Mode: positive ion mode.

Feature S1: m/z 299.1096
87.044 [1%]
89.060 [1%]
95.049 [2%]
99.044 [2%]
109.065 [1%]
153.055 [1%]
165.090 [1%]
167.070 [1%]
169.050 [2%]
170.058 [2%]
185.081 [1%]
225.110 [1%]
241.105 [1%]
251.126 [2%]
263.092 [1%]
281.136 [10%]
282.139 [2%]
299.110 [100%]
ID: Best ion formula, uncertain: C12H20NaO7+. The call may need more than this one scan. RT 1.6 min.

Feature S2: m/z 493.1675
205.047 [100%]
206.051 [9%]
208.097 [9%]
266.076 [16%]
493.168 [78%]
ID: Ion C22H30NaO11+, likely [M+Na]+ of C22H30O11; structure open. A better scan would help confirm this. Estimated probability 0.84. RT 1.6 min.
Fragment ions: 205.047 = C9H10NaO4+; 266.076 = C11H15NaO6+•; 493.168 = precursor
Ranked candidates for C22H30O11 [M+Na]+: 0.15 COc1cc(C(O)C(CO)Oc2c(OC)cc(C(O)C(O)CO)cc2OC)cc(OC)c1O (in silico); 0.85 not listed

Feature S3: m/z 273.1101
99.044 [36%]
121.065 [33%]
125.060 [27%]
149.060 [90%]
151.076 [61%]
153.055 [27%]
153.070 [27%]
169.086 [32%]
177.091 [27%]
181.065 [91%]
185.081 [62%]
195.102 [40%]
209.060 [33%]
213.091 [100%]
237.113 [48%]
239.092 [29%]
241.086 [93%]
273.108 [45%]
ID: Ion C16H17O4+, likely [M+H]+ of C16H16O4; structure open. Estimated probability 0.79. RT 1.6 min.
Fragment ions: 99.044 = C5H7O2+; 121.065 = C8H9O+; 125.060 = C7H9O2+; 149.060 = C9H9O2+; 151.076 = C9H11O2+; 153.055 = C8H9O3+; 153.070 = C12H9+; 169.086 = C9H13O3+; 177.091 = C11H13O2+; 181.065 = C13H9O+; 185.081 = C9H13O4+; 209.060 = C14H9O2+; 213.091 = C14H13O2+; 241.086 = C15H13O3+
Ranked candidates for C16H16O4 [M+H]+: 0.18 3,3'-dimethoxystilbene-4,4'-diol, COc1cc(C=Cc2ccc(O)c(OC)c2)ccc1O; 0.06 COc1ccc(C=Cc2ccc(OC)c(O)c2)cc1O; 0.76 not listed

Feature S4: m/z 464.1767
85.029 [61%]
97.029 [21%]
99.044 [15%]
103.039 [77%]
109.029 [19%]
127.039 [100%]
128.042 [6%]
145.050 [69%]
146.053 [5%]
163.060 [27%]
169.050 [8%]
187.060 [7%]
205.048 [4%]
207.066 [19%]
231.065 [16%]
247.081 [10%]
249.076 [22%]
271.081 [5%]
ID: [M+NH4]+ of C19H26O12; a weak lead is COc1cc(OC2OC(COC(=O)CC(C)(O)CC(=O)O)C(O)C(O)C2O)ccc1O or something close to it. Estimated probability 0.51. RT 1.6 min.
Fragment ions: 85.029 = C4H5O2+; 97.029 = C5H5O2+; 99.044 = C5H7O2+; 103.039 = C4H7O3+; 109.029 = C6H5O2+; 127.039 = C6H7O3+; 145.050 = C6H9O4+; 163.060 = C6H11O5+; 169.050 = C8H9O4+; 187.060 = C8H11O5+; 207.066 = C11H11O4+; 231.065 = C13H11O4+; 247.081 = C10H15O7+; 249.076 = C13H13O5+; 271.081 = C12H15O7+
Ranked candidates for C19H26O12 [M+NH4]+: 0.28 COc1cc(OC2OC(COC(=O)CC(C)(O)CC(=O)O)C(O)C(O)C2O)ccc1O; 0.72 not listed

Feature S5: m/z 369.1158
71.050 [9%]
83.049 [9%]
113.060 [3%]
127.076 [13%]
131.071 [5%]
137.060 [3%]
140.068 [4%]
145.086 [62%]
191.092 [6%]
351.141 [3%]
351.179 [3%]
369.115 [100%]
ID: Ion C15H22NaO9+, likely [M+Na]+ of C15H22O9; structure open. A better scan would help confirm this. Estimated probability 0.72. RT 1.6 min.
Fragment ions: 71.050 = C4H7O+; 83.049 = C5H7O+; 113.060 = C6H9O2+; 127.076 = C7H11O2+; 131.071 = C6H11O3+; 137.060 = C8H9O2+; 145.086 = C7H13O3+; 191.092 = C8H15O5+; 369.115 = precursor

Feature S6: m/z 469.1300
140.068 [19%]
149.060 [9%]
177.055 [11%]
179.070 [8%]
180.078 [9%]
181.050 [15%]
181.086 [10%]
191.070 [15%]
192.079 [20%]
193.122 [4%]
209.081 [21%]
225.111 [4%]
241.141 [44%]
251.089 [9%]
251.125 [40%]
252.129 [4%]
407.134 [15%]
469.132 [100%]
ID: Ion C19H26NaO12+, likely [M+Na]+ of C19H26O12; structure open. A better scan would help confirm this. Estimated probability 0.70. RT 1.6 min.
Fragment ions: 149.060 = C9H9O2+; 177.055 = C10H9O3+; 179.070 = C10H11O3+; 180.078 = C10H12O3+•; 181.050 = C9H9O4+; 181.086 = C10H13O3+; 191.070 = C11H11O3+; 192.079 = C11H12O3+•; 193.122 = C12H17O2+; 209.081 = C11H13O4+; 225.111 = C10H18NaO4+; 241.141 = C11H22NaO4+; 251.089 = C11H16NaO5+; 251.125 = C12H20NaO4+; 407.134 = C18H24NaO9+; 469.132 = precursor
Ranked candidates for C19H26O12 [M+Na]+: 0.26 COc1cc(OC2OC(COC(=O)CC(C)(O)CC(=O)O)C(O)C(O)C2O)ccc1O; 0.74 not listed

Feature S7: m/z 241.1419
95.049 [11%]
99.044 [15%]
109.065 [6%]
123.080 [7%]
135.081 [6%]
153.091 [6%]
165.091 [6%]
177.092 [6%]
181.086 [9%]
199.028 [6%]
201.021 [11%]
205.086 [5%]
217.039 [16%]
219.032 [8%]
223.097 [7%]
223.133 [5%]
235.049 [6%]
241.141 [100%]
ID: Not annotated. RT 1.6 min.

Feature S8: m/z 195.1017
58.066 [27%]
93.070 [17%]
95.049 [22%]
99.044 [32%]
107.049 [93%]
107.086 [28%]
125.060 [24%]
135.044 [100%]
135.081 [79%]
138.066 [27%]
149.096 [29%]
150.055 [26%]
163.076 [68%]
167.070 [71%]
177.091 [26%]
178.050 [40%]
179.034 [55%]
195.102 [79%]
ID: Ion C11H15O3+, likely [M+H]+ of C11H14O3; structure open. Estimated probability 0.78. RT 1.6 min.
Fragment ions: 93.070 = C7H9+; 95.049 = C6H7O+; 99.044 = C5H7O2+; 107.049 = C7H7O+; 107.086 = C8H11+; 125.060 = C7H9O2+; 135.044 = C8H7O2+; 135.081 = C9H11O+; 149.096 = C10H13O+; 163.076 = C10H11O2+; 167.070 = C9H11O3+; 177.091 = C11H13O2+; 195.102 = precursor

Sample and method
Species: Homo sapiens
Instrument: Q Exactive
Sample: material: arm skin swab; method: C18 reverse phase, positive ESI, Q Exactive; time: day 1; extract: ethanol-water (9:1)
Keywords: SEED, untargeted metabolomics, fecal
